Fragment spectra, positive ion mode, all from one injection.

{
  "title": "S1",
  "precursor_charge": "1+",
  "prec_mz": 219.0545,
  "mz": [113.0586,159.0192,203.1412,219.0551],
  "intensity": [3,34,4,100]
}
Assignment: Ion formula probably C12H12O2P+. Retention 4.7 min.

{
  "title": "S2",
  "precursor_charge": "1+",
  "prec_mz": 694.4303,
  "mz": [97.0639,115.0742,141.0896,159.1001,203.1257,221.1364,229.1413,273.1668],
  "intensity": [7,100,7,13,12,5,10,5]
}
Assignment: Ion formula probably C34H64NO13+. Confidence 0.51. Retention 4.7 min.
Peak formulas, by exact mass: 273.1668 = C14H25O5+; 229.1413 = C12H21O4+; 221.1364 = C10H21O5+; 203.1257 = C10H19O4+; 159.1001 = C8H15O3+; 141.0896 = C8H13O2+; 115.0742 = C6H11O2+; 97.0639 = C6H9O+

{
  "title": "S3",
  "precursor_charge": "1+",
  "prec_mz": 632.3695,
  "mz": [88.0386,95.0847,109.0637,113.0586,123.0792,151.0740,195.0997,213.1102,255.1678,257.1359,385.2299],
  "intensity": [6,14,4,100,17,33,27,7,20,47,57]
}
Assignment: Small ions: 123.0792 C8H11O+, 113.0586 C6H9O2+, 95.0847 C7H11+, 88.0386 C3H6NO2+. Formula candidates: C30H54N3O11+ 0.11. Retention 4.8 min.

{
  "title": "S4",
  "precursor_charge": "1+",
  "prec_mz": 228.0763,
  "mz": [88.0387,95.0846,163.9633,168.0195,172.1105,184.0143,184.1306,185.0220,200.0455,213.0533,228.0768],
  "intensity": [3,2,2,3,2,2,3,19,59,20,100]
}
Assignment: Ion C11H15ClNO2+, likely [M+H]+ of C11H14ClNO2; structure open. Confidence 0.71. Retention 4.9 min.
Possible structures for C11H14ClNO2 [M+H]+ (probability): ethyl 3-chloro-4-(dimethylamino)benzoate, CCOC(=O)c1ccc(N(C)C)c(Cl)c1, p=0.12; ethyl 3-chloro-5-(dimethylamino)benzoate, CCOC(=O)c1cc(Cl)cc(N(C)C)c1, p=0.08; ethyl 2-chloro-4-(dimethylamino)benzoate, CCOC(=O)c1ccc(N(C)C)cc1Cl, p=0.03; not listed, p=0.77
Peak formulas, by exact mass: 228.0768 = precursor; 213.0533 = C10H12ClNO2+•; 200.0455 = C9H11ClNO2+ (loss of C2H4); 185.0220 = C8H8ClNO2+•; 168.0195 = C8H7ClNO+ (loss of C3H8O); 88.0387 = C3H6NO2+ (loss of C8H9Cl)

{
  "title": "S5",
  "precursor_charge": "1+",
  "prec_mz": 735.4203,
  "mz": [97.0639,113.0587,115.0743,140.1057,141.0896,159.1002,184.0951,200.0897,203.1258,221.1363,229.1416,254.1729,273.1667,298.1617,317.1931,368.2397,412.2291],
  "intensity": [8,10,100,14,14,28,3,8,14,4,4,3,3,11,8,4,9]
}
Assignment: Small ions: 159.1002 C8H15O3+, 141.0896 C8H13O2+, 140.1057 C8H14NO+, 115.0743 C6H11O2+, 113.0587 C6H9O2+, 97.0639 C6H9O+. Formula candidates: C35H63N2O14+ 0.14. Retention 4.9 min.

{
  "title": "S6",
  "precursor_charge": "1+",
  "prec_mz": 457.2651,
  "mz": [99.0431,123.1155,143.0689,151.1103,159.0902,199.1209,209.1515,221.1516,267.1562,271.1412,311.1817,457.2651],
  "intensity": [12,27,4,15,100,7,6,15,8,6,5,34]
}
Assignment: Ion formula probably C26H37N2O5+. Confidence 0.54. Retention 4.9 min.
Peak formulas, by exact mass: 457.2651 = precursor; 311.1817 = C17H27O5+ (loss of C9H10N2); 271.1412 = C16H19N2O2+ (loss of C10H18O3); 267.1562 = C15H23O4+ (loss of C11H14N2O); 221.1516 = C14H21O2+; 209.1515 = C13H21O2+; 199.1209 = C13H15N2+; 159.0902 = C10H11N2+; 151.1103 = C10H15O+; 143.0689 = C7H11O3+; 123.1155 = C9H15+; 99.0431 = C5H7O2+

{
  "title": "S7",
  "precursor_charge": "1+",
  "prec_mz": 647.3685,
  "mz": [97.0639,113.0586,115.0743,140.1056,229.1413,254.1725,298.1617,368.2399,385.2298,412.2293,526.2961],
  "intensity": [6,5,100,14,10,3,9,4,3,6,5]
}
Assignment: Small ions: 140.1056 C8H14NO+, 115.0743 C6H11O2+, 97.0639 C6H9O+. Formula candidates: C31H55N2O12+ 0.19. Retention 4.9 min.

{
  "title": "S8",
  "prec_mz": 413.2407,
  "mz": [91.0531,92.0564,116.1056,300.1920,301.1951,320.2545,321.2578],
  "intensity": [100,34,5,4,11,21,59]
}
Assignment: Ion formula probably C24H33N2O4+. This scan alone may not settle the call. Confidence 0.80. Retention 5.0 min.
Peak formulas, by exact mass: 300.1920 = C19H26NO2+ (loss of C5H7NO2); 116.1056 = C6H14NO+; 91.0531 = C7H7+

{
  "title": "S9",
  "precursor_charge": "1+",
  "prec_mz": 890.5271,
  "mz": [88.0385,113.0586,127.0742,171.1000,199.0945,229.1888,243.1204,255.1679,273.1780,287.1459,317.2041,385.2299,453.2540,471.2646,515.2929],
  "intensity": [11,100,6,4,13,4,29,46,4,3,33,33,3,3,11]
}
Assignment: Small ions: 127.0742 C7H11O2+, 113.0586 C6H9O2+, 88.0385 C3H6NO2+. Retention 5.1 min.

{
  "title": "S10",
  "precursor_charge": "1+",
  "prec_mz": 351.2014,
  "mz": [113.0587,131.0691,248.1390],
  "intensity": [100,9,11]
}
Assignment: Small ions: 131.0691 C6H11O3+, 113.0587 C6H9O2+. Retention 5.2 min.

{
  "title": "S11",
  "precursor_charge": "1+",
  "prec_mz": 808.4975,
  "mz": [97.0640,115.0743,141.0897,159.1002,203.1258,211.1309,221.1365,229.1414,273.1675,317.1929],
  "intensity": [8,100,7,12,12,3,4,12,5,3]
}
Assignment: Ion formula probably C40H74NO15+. Confidence 0.51. Retention 5.2 min.
Possible structures for C40H70O15 [M+NH4]+ (probability): Kujimycin A, COC1CC(C)OC(OC2C(C)CC(C)(O)C(=O)C(C)C(OC(C)=O)C(C)C(C(C)C(C)O)OC(=O)C(C)C(OC3CC(C)(OC)C(O)C(C)O3)C2C)C1O, p=0.34; not listed, p=0.66
Peak formulas, by exact mass: 273.1675 = C14H25O5+; 229.1414 = C12H21O4+; 221.1365 = C10H21O5+; 203.1258 = C10H19O4+; 159.1002 = C8H15O3+; 141.0897 = C8H13O2+; 115.0743 = C6H11O2+; 97.0640 = C6H9O+

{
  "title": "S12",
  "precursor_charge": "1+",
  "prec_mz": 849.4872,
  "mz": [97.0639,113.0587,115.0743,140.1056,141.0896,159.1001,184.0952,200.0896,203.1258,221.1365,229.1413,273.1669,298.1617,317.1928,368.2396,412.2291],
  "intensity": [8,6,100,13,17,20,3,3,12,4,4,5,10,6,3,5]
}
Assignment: Small ions: 159.1001 C8H15O3+, 141.0896 C8H13O2+, 140.1056 C8H14NO+, 115.0743 C6H11O2+, 113.0587 C6H9O2+, 97.0639 C6H9O+. Retention 5.2 min.

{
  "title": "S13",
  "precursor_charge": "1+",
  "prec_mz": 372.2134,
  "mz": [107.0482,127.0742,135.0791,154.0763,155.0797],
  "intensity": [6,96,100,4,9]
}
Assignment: Ion formula probably C22H30NO4+. Confidence 0.89. Retention 5.3 min.
Peak formulas, by exact mass: 135.0791 = C9H11O+; 127.0742 = C7H11O2+; 107.0482 = C7H7O+

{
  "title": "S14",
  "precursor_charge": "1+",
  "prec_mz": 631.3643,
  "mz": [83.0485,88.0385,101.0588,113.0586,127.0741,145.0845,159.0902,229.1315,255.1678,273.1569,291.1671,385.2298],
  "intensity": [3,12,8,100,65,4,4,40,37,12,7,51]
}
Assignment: Small ions: 127.0741 C7H11O2+, 113.0586 C6H9O2+, 101.0588 C5H9O2+, 88.0385 C3H6NO2+. Formula candidates: C33H51N4O8+ 0.12. Retention 5.3 min.

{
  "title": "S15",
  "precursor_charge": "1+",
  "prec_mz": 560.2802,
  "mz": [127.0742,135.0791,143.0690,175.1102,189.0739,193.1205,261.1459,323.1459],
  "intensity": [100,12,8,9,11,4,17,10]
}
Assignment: Ion formula probably C30H42NO9+. Class: Benzene and substituted derivatives. Confidence 0.70. Retention 5.3 min.
Peak formulas, by exact mass: 323.1459 = C17H23O6+; 261.1459 = C16H21O3+; 193.1205 = C12H17O2+; 189.0739 = C8H13O5+; 175.1102 = C12H15O+; 143.0690 = C7H11O3+; 135.0791 = C9H11O+; 127.0742 = C7H11O2+

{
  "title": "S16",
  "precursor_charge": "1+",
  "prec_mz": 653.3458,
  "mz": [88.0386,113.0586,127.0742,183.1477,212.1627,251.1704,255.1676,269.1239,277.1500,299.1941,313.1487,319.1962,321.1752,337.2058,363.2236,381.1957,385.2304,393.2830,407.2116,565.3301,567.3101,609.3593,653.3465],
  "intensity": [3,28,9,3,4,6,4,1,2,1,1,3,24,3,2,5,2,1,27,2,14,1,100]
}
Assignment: Small ions: 127.0742 C7H11O2+, 113.0586 C6H9O2+, 88.0386 C3H6NO2+. Retention 5.4 min.

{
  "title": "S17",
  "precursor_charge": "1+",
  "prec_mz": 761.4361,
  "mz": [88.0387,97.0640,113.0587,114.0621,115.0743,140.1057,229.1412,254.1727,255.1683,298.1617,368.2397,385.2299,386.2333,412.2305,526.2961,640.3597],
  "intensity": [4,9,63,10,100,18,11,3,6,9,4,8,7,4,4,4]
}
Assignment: Small ions: 140.1057 C8H14NO+, 115.0743 C6H11O2+, 113.0587 C6H9O2+, 97.0640 C6H9O+. Retention 5.4 min.

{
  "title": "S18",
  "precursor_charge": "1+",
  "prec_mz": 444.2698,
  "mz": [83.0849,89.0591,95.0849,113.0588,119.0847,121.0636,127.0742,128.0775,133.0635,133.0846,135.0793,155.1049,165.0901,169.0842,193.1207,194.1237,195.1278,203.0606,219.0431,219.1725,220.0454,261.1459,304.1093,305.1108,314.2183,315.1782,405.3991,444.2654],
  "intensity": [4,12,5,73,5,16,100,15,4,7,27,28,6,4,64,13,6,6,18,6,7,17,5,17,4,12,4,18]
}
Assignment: Ion formula probably C26H38NO5+. Confidence 0.59. Retention 5.4 min.
Peak formulas, by exact mass: 444.2654 = precursor; 261.1459 = C16H21O3+ (loss of C10H17NO2); 219.1725 = C15H23O+; 193.1207 = C12H17O2+; 165.0901 = C10H13O2+; 155.1049 = C9H15O2+; 135.0793 = C9H11O+; 133.0635 = C9H9O+; 127.0742 = C7H11O2+; 121.0636 = C8H9O+; 119.0847 = C9H11+; 113.0588 = C6H9O2+; 95.0849 = C7H11+; 83.0849 = C6H11+

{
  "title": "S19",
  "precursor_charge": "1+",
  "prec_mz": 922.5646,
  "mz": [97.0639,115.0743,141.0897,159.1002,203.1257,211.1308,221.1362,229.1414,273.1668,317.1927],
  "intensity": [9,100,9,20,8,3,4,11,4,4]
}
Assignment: Ion formula probably C44H85NNaO17+. This ion alone may not settle the call. Confidence 0.69. Retention 5.4 min.
Peak formulas, by exact mass: 317.1927 = C16H29O6+; 273.1668 = C14H25O5+; 229.1414 = C12H21O4+; 203.1257 = C10H19O4+; 159.1002 = C8H15O3+; 141.0897 = C8H13O2+; 115.0743 = C6H11O2+; 97.0639 = C6H9O+

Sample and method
Source: Homo sapiens
Instrument: Q Exactive
Study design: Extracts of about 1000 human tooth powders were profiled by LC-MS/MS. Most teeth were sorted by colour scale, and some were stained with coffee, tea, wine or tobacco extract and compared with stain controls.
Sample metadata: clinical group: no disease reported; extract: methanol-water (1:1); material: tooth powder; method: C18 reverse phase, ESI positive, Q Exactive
Study: phase2 1000 teeth
Keywords: Teeth, Stains
